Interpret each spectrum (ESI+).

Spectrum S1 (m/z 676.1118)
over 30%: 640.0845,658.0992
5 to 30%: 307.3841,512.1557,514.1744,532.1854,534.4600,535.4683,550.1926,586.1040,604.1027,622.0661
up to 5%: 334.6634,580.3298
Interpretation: Precursor loses H2O to 658.0992. It comes off at 6.0 min.

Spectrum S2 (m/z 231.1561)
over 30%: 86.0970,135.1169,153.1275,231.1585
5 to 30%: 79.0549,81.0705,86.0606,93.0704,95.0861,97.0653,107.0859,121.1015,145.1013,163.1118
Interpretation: No confident match or formula. It comes off at 6.0 min.

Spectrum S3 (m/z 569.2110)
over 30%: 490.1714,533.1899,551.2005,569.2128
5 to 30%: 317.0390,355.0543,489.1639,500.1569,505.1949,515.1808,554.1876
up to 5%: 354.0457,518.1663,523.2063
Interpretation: Precursor loses H2O to 551.2005, 2 H2O to 533.1899, 3 H2O to 515.1808, CH2O2 + H2O to 505.1949. Ranked ion formulas (unconfirmed): C27H34N2NaO10+ (score 0.70, explains 92%). The first would be C27H34N2O10 as [M+Na]+. If C27H34N2NaO10+: fragment formulas: 551.2005 C27H32N2NaO9+, 523.2063 C26H32N2NaO8+, 505.1949 C26H30N2NaO7+, 500.1569 C25H26NO10+, 490.1714 C24H28NO10+, 355.0543 C15H12N2NaO7+, 354.0457 C14H12NO10+, 317.0390 C12H10N2NaO7+. It comes off at 6.0 min.

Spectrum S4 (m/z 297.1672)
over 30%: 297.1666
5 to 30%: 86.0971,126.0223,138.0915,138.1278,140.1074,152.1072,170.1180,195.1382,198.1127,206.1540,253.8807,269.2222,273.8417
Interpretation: Small ions: 152.1072 C9H14NO+, 140.1074 C8H14NO+, 138.1278 C9H16N+, 138.0915 C8H12NO+, 86.0971 C5H12N+. Often a marker: 86.0971 (leucine or isoleucine immonium); isomers are possible. It comes off at 6.0 min.

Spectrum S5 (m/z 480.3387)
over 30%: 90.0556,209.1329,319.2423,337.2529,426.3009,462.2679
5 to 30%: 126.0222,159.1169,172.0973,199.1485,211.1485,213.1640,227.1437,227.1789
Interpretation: Small ions: 172.0973 C8H14NO3+, 159.1169 C12H15+, 90.0556 C3H8NO2+. It comes off at 6.0 min.

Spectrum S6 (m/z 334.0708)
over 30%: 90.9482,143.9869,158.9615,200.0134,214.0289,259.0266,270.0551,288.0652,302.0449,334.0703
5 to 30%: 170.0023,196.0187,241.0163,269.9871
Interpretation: Likely iron adduct ion: FeC12H22O7+. It comes off at 6.1 min.

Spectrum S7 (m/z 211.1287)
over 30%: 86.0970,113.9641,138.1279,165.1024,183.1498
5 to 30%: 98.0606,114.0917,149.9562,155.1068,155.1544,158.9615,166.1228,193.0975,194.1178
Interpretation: Small ions: 86.0970 C5H12N+. Often a marker: 86.0970 (leucine or isoleucine immonium); isomers are possible. It comes off at 6.2 min.

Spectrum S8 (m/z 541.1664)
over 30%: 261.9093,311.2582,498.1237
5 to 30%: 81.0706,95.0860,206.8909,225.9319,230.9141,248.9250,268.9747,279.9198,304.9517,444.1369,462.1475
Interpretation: Small ions: 95.0860 C7H11+, 81.0706 C6H9+. It comes off at 6.2 min.

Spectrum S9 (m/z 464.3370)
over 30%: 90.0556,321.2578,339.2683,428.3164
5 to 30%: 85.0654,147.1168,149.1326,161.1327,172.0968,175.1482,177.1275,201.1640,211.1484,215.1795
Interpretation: Likely Ala-DCA, CC(NC(=O)CCC(C)C1CCC2C3CCC4CC(O)CCC4(C)C3CC(O)C12C)C(=O)O or a close isomer (C27H45NO5, [M+H]+). Class: Steroids and steroid derivatives. It comes off at 6.2 min.
Peak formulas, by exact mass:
- 85.0654 C5H9O+
- 90.0556 C3H8NO2+
- 147.1168 C11H15+
- 149.1326 C11H17+
- 161.1327 C12H17+
- 172.0968 C8H14NO3+
- 175.1482 C13H19+
- 177.1275 C12H17O+
- 201.1640 C15H21+
- 211.1484 C16H19+
- 215.1795 C16H23+
- 321.2578 C24H33+
- 339.2683 C24H35O+
- 428.3164 C27H42NO3+ (2 H2O lost)

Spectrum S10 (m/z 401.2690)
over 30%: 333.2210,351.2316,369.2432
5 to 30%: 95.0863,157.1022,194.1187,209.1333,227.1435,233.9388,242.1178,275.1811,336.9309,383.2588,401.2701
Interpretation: Likely formula C25H36O4 ([M+H]+, ion C25H37O4+). It comes off at 6.3 min.
Peak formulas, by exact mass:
- 95.0863 C7H11+
- 157.1022 C12H13+
- 209.1333 C16H17+
- 227.1435 C16H19O+
- 333.2210 C24H29O+ (CH8O3 lost)
- 351.2316 C24H31O2+ (CH6O2 lost)
- 369.2432 C24H33O3+ (CH4O lost)
- 383.2588 C25H35O3+ (H2O lost)
- 401.2701 C25H37O4+ precursor

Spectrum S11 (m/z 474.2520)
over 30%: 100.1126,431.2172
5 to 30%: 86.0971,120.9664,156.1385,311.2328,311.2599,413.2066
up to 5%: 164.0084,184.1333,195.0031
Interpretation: Small ions: 156.1385 C9H18NO+, 100.1126 C6H14N+, 86.0971 C5H12N+. It comes off at 6.3 min.

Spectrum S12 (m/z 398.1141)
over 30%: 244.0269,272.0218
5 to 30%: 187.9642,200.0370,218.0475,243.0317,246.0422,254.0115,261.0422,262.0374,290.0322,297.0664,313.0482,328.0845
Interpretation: No annotation. It comes off at 6.3 min.

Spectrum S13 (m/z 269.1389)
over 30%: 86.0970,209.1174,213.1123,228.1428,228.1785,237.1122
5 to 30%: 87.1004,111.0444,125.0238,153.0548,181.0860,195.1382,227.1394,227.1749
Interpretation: Precursor loses CH4O to 237.1122, C2H4O2 to 209.1174, C2H2O3 to 195.1382. Small ions: 153.0548 C8H9O3+, 125.0238 C6H5O3+, 111.0444 C6H7O2+, 86.0970 C5H12N+. Often a marker: 86.0970 (leucine or isoleucine immonium); isomers are possible. It comes off at 6.5 min.

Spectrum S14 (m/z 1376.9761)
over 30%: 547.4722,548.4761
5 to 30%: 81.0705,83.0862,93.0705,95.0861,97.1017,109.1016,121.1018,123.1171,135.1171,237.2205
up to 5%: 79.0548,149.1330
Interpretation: Small ions: 135.1171 C10H15+, 123.1171 C9H15+, 121.1018 C9H13+, 109.1016 C8H13+, 97.1017 C7H13+, 95.0861 C7H11+, 93.0705 C7H9+, 83.0862 C6H11+, 81.0705 C6H9+. It comes off at 6.7 min.

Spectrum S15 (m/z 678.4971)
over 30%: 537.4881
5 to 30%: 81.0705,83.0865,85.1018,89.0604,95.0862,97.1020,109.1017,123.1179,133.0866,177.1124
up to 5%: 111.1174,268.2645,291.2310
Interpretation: Ranked ion formulas (unconfirmed): C36H72NO8S+ (score 0.68, explains 82%); C39H68NO8+ (score 0.11, explains 79%). The first would be C36H71NO8S as [M+H]+. If C36H72NO8S+: fragment formulas: 537.4881 C34H65O4+, 291.2310 C19H31O2+, 268.2645 C17H34NO+, 123.1179 C9H15+, 111.1174 C8H15+, 109.1017 C8H13+, 97.1020 C7H13+, 95.0862 C7H11+, 85.1018 C6H13+, 83.0865 C6H11+, 81.0705 C6H9+. It comes off at 6.7 min.

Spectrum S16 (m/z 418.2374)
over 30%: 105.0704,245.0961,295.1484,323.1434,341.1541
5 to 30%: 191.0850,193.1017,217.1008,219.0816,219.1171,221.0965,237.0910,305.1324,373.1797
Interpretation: Precursor loses C2H7N to 373.1797. Ranked ion formulas (unconfirmed): C27H32NO3+ (score 0.57, explains 85%); C19H36N3O5S+ (score 0.16, explains 85%). The first would be C27H31NO3 as [M+H]+. If C27H32NO3+: fragments: 373.1797 C25H25O3+, 341.1541 C24H21O2+, 323.1434 C24H19O+, 305.1324 C24H17+, 245.0961 C18H13O+, 237.0910 C16H13O2+, 221.0965 C16H13O+, 219.1171 C17H15+, 219.0816 C16H11O+, 217.1008 C17H13+, 193.1017 C15H13+, 191.0850 C15H11+, 105.0704 C8H9+. It comes off at 6.7 min.

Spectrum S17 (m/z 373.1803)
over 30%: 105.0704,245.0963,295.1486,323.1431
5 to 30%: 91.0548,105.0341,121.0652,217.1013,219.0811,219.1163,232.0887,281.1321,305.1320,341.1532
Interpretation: Best ion formula, uncertain: C25H25O3+. It comes off at 6.8 min.
Peak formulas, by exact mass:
- 91.0548 C7H7+
- 105.0341 C7H5O+
- 105.0704 C8H9+
- 121.0652 C8H9O+
- 217.1013 C17H13+
- 219.0811 C16H11O+
- 219.1163 C17H15+
- 245.0963 C18H13O+
- 281.1321 C22H17+ (C3H8O3 lost)
- 295.1486 C23H19+ (C2H6O3 lost)
- 305.1320 C24H17+ (CH8O3 lost)
- 323.1431 C24H19O+ (CH6O2 lost)
- 341.1532 C24H21O2+ (CH4O lost)
Ranked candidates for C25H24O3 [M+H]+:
- 0.04 COC(=O)C1C(c2ccccc2)C(c2ccccc2)CC1(O)c1ccccc1
- 0.04 methyl (E)-4-hydroxy-3,4,6-triphenylhex-5-enoate, COC(=O)CC(c1ccccc1)C(O)(C=Cc1ccccc1)c1ccccc1
- 0.04 COC(=O)C1C(c2ccc(C)cc2)c2ccccc2C(O)C1c1ccccc1
- 0.88 none of these

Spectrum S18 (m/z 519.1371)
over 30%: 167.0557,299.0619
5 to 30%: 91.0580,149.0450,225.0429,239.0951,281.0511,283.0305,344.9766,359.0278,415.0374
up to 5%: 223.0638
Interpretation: Reads as siloxane background ion. It comes off at 7.0 min.

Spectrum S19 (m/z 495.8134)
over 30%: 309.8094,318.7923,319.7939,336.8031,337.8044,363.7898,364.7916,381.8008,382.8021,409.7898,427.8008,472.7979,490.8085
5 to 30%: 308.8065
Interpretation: Reads as inorganic or metal-containing ion. It comes off at 7.5 min.

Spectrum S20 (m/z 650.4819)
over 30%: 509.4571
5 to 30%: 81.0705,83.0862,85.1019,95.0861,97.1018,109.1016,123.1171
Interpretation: Small ions: 123.1171 C9H15+, 109.1016 C8H13+, 97.1018 C7H13+, 95.0861 C7H11+, 85.1019 C6H13+, 83.0862 C6H11+, 81.0705 C6H9+. It comes off at 7.8 min.

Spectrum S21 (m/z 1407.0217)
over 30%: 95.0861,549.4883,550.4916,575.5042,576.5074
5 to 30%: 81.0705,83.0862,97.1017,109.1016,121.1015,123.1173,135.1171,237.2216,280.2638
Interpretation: Small ions: 135.1171 C10H15+, 123.1173 C9H15+, 121.1015 C9H13+, 109.1016 C8H13+, 97.1017 C7H13+, 95.0861 C7H11+, 83.0862 C6H11+, 81.0705 C6H9+. It comes off at 8.6 min.

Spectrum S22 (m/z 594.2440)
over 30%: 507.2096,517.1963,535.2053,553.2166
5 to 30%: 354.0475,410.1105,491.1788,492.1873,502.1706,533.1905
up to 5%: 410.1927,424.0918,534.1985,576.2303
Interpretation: Ranked ion formulas (unconfirmed): C43H32NO2+ (score 0.26, explains 97%). It comes off at 8.9 min.

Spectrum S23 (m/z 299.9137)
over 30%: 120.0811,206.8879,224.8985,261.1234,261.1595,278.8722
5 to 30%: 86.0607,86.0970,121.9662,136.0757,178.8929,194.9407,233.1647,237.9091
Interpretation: Reads as inorganic or metal-containing ion. A better scan would help confirm this. It comes off at 9.2 min.

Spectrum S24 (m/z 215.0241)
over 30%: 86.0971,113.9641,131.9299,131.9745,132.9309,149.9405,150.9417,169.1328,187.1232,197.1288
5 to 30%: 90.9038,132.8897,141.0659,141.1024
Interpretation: Unassigned. It comes off at 9.5 min.

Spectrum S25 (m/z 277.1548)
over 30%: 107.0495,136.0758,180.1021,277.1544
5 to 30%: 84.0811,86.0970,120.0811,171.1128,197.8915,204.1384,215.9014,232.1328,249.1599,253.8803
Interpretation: [M+H]+ of C15H20N2O3; a weak lead is Cyclo(Tyr-Leu), CC(C)CC1NC(=O)C(Cc2ccc(O)cc2)NC1=O or something close to it. It comes off at 10.2 min.
Peak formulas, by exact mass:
- 84.0811 C5H10N+
- 86.0970 C5H12N+
- 107.0495 C7H7O+
- 120.0811 C8H10N+
- 136.0758 C8H10NO+
- 171.1128 C8H15N2O2+
- 180.1021 C10H14NO2+ (C5H7NO lost)
- 204.1384 C13H18NO+ (C2H3NO2 lost)
- 232.1328 C14H18NO2+ (CH3NO lost)
- 249.1599 C14H21N2O2+ (CO lost)
- 277.1544 C15H21N2O3+ precursor
Ranked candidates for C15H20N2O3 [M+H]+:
- 0.38 Cyclo(Tyr-Leu), CC(C)CC1NC(=O)C(Cc2ccc(O)cc2)NC1=O
- 0.12 CCC(C)C1NC(=O)C(Cc2ccc(O)cc2)NC1=O
- 0.50 none of these

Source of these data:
Source: Alteromonas
Instrument: Q Exactive
This injection: method: native ESI with post-column iron addition; genotype: wild type; medium: iron-supplemented medium; extract: PPL SPE, acidified to pH 2
Dataset: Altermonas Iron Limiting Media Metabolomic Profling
